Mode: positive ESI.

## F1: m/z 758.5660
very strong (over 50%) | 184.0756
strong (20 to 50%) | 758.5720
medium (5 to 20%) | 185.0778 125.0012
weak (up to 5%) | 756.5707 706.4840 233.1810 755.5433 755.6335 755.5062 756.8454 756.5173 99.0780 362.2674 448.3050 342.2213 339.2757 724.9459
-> Likely the lipid PC 34:2 (C42H80NO8P, [M+H]+). It comes off at 12.7 min.
Fragment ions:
125.0012 C2H6O4P+
758.5720 C42H81NO8P+ precursor

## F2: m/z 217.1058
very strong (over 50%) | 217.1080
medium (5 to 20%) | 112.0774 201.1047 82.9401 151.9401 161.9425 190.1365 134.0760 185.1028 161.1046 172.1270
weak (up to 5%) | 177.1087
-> Reads as inorganic or metal-containing ion. This scan alone may not settle the call. It comes off at 12.7 min.

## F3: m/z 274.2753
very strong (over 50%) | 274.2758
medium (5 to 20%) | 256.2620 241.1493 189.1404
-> Ion formula C16H36NO2+; adduct and structure open. This scan alone may not settle the call. It comes off at 12.7 min.

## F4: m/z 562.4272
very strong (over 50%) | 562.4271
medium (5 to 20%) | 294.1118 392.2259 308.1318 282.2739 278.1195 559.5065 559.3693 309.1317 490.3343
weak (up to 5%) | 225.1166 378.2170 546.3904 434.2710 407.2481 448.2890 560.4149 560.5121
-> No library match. Candidate ion formulas, none certain: C37H56NO3+, score 0.22. It comes off at 12.8 min.

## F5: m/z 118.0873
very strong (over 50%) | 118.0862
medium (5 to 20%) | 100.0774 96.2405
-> Ion formula probably C5H12NO2+. This scan alone may not settle the call. It comes off at 12.8 min.
Fragment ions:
100.0774 C5H10NO+
118.0862 C5H12NO2+ precursor

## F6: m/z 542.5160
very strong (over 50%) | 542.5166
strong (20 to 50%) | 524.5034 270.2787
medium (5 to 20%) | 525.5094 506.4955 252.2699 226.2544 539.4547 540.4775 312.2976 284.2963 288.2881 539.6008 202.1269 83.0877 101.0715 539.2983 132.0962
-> C33H68NO4+; most likely C33H67NO4 as [M+H]+. No structure assigned. Likely class: Sphingolipids. It comes off at 12.8 min.
Fragment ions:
226.2544 C15H32N+
252.2699 C17H34N+
270.2787 C17H36NO+
284.2963 C18H38NO+
506.4955 C33H64NO2+
524.5034 C33H66NO3+
542.5166 C33H68NO4+ precursor

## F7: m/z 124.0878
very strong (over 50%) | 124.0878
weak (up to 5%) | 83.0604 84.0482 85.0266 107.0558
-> Ion formula C6H10N3+; adduct and structure open. It comes off at 12.8 min.

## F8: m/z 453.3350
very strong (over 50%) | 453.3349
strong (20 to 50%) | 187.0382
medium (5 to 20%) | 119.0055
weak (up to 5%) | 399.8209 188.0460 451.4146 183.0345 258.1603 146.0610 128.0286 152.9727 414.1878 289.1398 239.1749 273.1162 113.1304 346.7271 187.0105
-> Ion formula probably C30H45O3+. This scan alone may not settle the call. It comes off at 12.9 min.
Fragment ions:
187.0382 C11H7O3+
453.3349 C30H45O3+ precursor

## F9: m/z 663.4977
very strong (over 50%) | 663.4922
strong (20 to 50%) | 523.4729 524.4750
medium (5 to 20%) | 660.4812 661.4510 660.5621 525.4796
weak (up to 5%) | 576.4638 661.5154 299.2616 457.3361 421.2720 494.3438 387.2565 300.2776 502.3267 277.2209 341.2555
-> [M+Na]+ of C36H68N2O7; a weak lead is NAGlySer 15:0/16:0, CCCCCCCCCCCCCCC(=O)OC(CCCCCCCC)CCCCCCC(=O)NCC(=O)NC(CO)C(=O)O or something close to it. Another ion of the same compound would help confirm this. It comes off at 12.9 min.
Fragment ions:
421.2720 C21H38N2NaO5+
494.3438 C26H49NNaO6+
663.4922 C36H68N2NaO7+ precursor

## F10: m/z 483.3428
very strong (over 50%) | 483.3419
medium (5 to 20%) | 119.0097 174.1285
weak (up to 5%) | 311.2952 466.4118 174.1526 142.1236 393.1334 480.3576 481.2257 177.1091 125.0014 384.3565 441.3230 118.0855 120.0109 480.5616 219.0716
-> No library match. No formula scored well. Fragments with one fitting formula: 174.1285 C12H16N+, 118.0855 C5H12NO2+. It comes off at 12.9 min.

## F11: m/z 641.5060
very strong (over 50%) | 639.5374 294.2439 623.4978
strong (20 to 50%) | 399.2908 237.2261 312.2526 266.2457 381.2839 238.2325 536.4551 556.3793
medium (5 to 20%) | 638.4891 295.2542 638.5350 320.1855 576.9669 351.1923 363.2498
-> Ion formula C36H69N2O7+; adduct and structure open. This scan alone may not settle the call. It comes off at 12.9 min.

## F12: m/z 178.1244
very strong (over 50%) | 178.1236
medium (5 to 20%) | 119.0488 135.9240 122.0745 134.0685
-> Ion formula C11H16NO+; adduct and structure open. This scan alone may not settle the call. It comes off at 13.0 min.
Fragment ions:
119.0488 C8H7O+
178.1236 C11H16NO+ precursor

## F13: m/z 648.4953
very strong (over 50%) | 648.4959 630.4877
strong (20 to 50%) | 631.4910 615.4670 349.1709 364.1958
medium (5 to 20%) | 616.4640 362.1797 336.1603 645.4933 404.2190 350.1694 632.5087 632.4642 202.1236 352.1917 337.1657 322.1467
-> Ion formula probably C42H66NO4+. It comes off at 13.1 min.
Fragment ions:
202.1236 C13H16NO+
322.1467 C20H20NO3+
336.1603 C21H22NO3+
352.1917 C22H26NO3+
630.4877 C42H64NO3+
632.4642 C41H62NO4+
648.4959 C42H66NO4+ precursor

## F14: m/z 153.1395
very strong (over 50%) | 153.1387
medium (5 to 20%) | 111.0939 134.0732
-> Ion formula probably C9H17N2+. This scan alone may not settle the call. It comes off at 13.1 min.

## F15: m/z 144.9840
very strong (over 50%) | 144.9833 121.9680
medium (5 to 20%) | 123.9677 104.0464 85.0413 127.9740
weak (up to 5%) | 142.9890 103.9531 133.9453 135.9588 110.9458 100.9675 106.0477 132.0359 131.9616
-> Ion formula probably C5H2N2NaS+. This scan alone may not settle the call. Some main peaks are unassigned, so the spectrum may be mixed. It comes off at 13.1 min.

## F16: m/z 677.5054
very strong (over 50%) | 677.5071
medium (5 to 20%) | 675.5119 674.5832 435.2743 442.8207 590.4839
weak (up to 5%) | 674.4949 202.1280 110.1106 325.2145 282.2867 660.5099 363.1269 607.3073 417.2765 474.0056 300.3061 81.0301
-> Ion formula C37H70N2NaO7+; adduct and structure open. This scan alone may not settle the call. It comes off at 13.1 min.

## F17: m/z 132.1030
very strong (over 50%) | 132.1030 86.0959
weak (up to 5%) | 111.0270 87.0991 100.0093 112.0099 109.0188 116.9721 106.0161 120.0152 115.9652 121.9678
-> [M+H]+ of C6H13NO2; a weak lead is Leucine, CC(C)CC(N)C(=O)O or something close to it. Likely class: Carboxylic acids and derivatives. This scan alone may not settle the call. It comes off at 13.2 min.
Fragment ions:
86.0959 C5H12N+
132.1030 C6H14NO2+ precursor
Possible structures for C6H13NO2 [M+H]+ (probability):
Leucine, CC(C)CC(N)C(=O)O 0.56
Isoleucine, CCC(C)C(N)C(=O)O 0.08
other 0.36

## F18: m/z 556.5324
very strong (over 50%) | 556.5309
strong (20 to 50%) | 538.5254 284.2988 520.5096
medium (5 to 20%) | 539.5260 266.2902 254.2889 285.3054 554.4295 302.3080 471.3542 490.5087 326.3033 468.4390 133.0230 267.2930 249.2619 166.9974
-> C34H70NO4+; most likely C34H69NO4 as [M+H]+. No structure assigned. It comes off at 13.2 min.

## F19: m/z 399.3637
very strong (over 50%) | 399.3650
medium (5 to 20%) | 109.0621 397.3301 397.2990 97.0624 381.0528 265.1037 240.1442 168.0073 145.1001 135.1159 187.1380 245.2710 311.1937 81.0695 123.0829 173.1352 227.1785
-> Ion formula probably C28H47O+. This scan alone may not settle the call. It comes off at 13.3 min.

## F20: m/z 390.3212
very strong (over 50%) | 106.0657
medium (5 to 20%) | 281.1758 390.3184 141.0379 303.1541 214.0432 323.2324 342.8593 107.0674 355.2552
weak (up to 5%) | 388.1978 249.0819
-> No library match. Candidate ion formulas, none certain: C21H44NO5+, score 0.13. Fragments with one fitting formula: 106.0657 C7H8N+. It comes off at 13.3 min.

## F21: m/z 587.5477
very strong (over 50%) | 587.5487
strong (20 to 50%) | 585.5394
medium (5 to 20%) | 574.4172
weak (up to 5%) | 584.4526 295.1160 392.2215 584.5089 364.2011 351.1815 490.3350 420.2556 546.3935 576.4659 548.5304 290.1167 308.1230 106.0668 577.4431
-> Ion formula probably C36H72N2NaO2+. Another ion of the same compound would help confirm this. It comes off at 13.4 min.

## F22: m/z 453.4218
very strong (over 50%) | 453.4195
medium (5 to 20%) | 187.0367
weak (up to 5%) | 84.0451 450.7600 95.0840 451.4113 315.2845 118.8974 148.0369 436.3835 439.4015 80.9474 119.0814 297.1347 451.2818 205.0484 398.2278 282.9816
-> Ion formula probably C31H53N2+. This scan alone may not settle the call. It comes off at 13.4 min.

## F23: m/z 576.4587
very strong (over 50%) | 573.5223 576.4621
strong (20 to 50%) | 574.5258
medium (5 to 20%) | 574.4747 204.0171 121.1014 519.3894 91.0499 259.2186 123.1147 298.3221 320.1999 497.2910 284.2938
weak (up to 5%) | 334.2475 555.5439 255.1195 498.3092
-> Ion formula probably C33H63NNaO5+. Another ion of the same compound would help confirm this. Some main peaks are unassigned, so the spectrum may be mixed. It comes off at 13.5 min.

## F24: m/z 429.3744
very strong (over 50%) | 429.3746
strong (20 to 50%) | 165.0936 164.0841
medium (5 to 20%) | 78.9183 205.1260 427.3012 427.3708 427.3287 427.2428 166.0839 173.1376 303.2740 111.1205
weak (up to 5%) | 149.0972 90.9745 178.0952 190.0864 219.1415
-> Ion formula C29H49O2+; adduct and structure open. It comes off at 13.5 min.

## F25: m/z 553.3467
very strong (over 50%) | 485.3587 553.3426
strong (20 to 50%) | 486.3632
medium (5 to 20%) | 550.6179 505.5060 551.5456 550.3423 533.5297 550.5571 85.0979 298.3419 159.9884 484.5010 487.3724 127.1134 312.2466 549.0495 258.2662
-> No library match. No formula scored well. Fragments with one fitting formula: 127.1134 C8H15O+. It comes off at 13.6 min.

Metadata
Sample origin: Mus musculus
Acquired on: maXis
Preparation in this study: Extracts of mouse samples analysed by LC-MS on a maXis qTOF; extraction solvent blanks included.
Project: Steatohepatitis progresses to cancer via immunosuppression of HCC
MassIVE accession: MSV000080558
